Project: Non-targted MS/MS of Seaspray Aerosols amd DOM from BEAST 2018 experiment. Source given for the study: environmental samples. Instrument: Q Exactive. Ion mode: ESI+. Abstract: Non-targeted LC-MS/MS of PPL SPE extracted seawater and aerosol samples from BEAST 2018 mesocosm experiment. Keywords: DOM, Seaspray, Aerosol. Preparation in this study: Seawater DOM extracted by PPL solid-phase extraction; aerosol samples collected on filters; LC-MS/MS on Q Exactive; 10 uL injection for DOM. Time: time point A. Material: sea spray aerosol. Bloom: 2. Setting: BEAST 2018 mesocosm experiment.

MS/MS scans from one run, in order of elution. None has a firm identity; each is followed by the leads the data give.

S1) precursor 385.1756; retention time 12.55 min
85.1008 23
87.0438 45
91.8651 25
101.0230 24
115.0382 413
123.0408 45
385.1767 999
Small ions: 115.0382 C5H7O3+, 101.0230 C4H5O3+, 87.0438 C4H7O2+, 85.1008 C6H13+.

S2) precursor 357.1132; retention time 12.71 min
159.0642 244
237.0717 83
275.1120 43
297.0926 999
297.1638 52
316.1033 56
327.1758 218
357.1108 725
Losses from the precursor: C2H4O2 to 297.0926. Tentative formulas, best first: C14H22NaO9+ (score 0.58, explains 58%); C20H21O4S+ (score 0.32, explains 53%). If right, neutral C14H22O9, [M+Na]+. Under C14H22NaO9+: fragments: 297.0926 C12H18NaO7+, 237.0717 C10H14NaO5+, 159.0642 C7H11O4+.

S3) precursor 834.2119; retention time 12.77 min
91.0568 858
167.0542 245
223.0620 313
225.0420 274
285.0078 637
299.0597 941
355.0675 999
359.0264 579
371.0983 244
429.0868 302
Likely siloxane background ion. (p = 0.95)
